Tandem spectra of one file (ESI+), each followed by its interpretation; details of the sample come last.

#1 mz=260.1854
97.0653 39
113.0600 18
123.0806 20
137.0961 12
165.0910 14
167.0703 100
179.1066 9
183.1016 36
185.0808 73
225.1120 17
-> Likely formula C13H22O4 ([M+NH4]+, ion C13H26NO4+). Much of the strong signal is not assigned to this ion. Eluted at 4.6 min.

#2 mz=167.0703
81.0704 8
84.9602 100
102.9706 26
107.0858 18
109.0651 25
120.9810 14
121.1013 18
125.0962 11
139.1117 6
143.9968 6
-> Likely formula C9H10O3 ([M+H]+, ion C9H11O3+). Much of the strong signal is not assigned to this ion. Eluted at 4.6 min.

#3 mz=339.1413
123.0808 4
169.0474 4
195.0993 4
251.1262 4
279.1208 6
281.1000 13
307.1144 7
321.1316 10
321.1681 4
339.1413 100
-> Likely formula C15H24O7 ([M+Na]+, ion C15H24NaO7+). Estimated probability 0.89. Eluted at 4.6 min.
Assigned peaks: 169.0474 C6H10NaO4+ | 195.0993 C9H16NaO3+ | 251.1262 C12H20NaO4+ | 279.1208 C13H20NaO5+ | 281.1000 C12H18NaO6+ | 321.1316 C15H22NaO6+ | 339.1413 C15H24NaO7+ precursor

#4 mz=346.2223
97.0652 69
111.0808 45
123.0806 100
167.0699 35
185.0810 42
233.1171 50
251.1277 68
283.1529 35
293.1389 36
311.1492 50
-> Likely formula C17H28O6 ([M+NH4]+, ion C17H32NO6+). Estimated probability 0.83. Eluted at 4.7 min.
Assigned peaks: 97.0652 C6H9O+ | 111.0808 C7H11O+ | 167.0699 C9H11O3+ | 185.0810 C9H13O4+ | 233.1171 C14H17O3+ | 251.1277 C14H19O4+

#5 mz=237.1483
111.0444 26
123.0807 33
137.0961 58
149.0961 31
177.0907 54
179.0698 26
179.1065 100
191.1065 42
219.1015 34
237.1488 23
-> Likely formula C14H20O3 ([M+H]+, ion C14H21O3+). Estimated probability 0.71. Eluted at 4.7 min.
Ranked candidates for C14H20O3 [M+H]+: 14% CC(=O)C=C(C)C12OOC(C=C1C)CC2(C)C | 86% something else
Assigned peaks: 111.0444 C6H7O2+ | 149.0961 C10H13O+ | 177.0907 C11H13O2+ | 179.0698 C10H11O3+ | 179.1065 C11H15O2+ | 191.1065 C12H15O2+ | 237.1488 C14H21O3+ precursor

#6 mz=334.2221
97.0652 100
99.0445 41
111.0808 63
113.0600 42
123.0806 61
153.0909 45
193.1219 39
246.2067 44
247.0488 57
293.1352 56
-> Best ion formula, uncertain: C16H32NO6+. Estimated probability 0.72. Eluted at 4.7 min.
Assigned peaks: 97.0652 C6H9O+ | 99.0445 C5H7O2+ | 111.0808 C7H11O+ | 113.0600 C6H9O2+ | 153.0909 C9H13O2+ | 246.2067 C13H28NO3+

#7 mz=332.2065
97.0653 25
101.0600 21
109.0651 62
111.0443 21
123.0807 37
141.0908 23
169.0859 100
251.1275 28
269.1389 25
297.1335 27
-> Best ion formula, uncertain: C16H30NO6+. Estimated probability 0.64. Eluted at 4.7 min.
Assigned peaks: 97.0653 C6H9O+ | 101.0600 C5H9O2+ | 109.0651 C7H9O+ | 111.0443 C6H7O2+ | 141.0908 C8H13O2+ | 169.0859 C9H13O3+ | 251.1275 C14H19O4+ | 269.1389 C14H21O5+

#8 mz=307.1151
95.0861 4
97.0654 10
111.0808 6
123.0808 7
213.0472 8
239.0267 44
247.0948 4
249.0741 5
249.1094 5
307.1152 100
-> Likely formula C14H20O6 ([M+Na]+, ion C14H20NaO6+). Eluted at 4.7 min.

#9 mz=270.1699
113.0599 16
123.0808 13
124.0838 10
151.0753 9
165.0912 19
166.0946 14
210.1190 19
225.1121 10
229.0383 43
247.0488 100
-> Best ion formula, uncertain: C14H24NO4+. Much of the strong signal is not assigned to this ion. Eluted at 4.7 min.

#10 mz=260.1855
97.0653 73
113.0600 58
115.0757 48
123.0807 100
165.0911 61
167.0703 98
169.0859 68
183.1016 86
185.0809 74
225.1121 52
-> Likely formula C13H22O4 ([M+NH4]+, ion C13H26NO4+). Estimated probability 0.85. Eluted at 4.7 min.
Assigned peaks: 97.0653 C6H9O+ | 113.0600 C6H9O2+ | 115.0757 C6H11O2+ | 165.0911 C10H13O2+ | 183.1016 C10H15O3+

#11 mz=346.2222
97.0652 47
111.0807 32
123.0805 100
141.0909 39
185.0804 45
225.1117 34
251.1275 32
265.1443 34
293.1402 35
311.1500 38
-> Likely formula C17H28O6 ([M+NH4]+, ion C17H32NO6+). Estimated probability 0.83. Eluted at 4.8 min.
Assigned peaks: 97.0652 C6H9O+ | 111.0807 C7H11O+ | 141.0909 C8H13O2+ | 185.0804 C9H13O4+ | 251.1275 C14H19O4+ | 265.1443 C15H21O4+

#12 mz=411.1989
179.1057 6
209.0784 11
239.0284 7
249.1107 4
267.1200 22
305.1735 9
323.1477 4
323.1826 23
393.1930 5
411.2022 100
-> No annotation. Eluted at 4.8 min.

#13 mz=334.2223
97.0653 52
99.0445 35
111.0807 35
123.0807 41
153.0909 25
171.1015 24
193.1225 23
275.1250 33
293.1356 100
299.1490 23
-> Best ion formula, uncertain: C16H32NO6+. Estimated probability 0.66. Eluted at 4.8 min.
Assigned peaks: 97.0653 C6H9O+ | 99.0445 C5H7O2+ | 111.0807 C7H11O+ | 153.0909 C9H13O2+ | 171.1015 C9H15O3+

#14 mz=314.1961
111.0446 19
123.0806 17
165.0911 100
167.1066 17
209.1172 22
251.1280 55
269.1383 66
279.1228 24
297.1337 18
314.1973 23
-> Likely formula C16H24O5 ([M+NH4]+, ion C16H28NO5+). Estimated probability 0.85. Eluted at 4.8 min.
Assigned peaks: 111.0446 C6H7O2+ | 165.0911 C10H13O2+ | 167.1066 C10H15O2+ | 209.1172 C12H17O3+ | 251.1280 C14H19O4+ | 269.1383 C14H21O5+ | 314.1973 C16H28NO5+ precursor

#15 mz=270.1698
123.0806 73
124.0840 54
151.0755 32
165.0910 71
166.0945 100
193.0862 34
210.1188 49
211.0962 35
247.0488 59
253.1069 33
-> Best ion formula, uncertain: C14H24NO4+. Estimated probability 0.52. Eluted at 4.8 min.
Assigned peaks: 151.0755 C9H11O2+ | 165.0910 C10H13O2+ | 193.0862 C11H13O3+ | 211.0962 C11H15O4+

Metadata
MS platform: Q Exactive
This injection: run type: blank; method: IODA acquisition, positive mode
Study: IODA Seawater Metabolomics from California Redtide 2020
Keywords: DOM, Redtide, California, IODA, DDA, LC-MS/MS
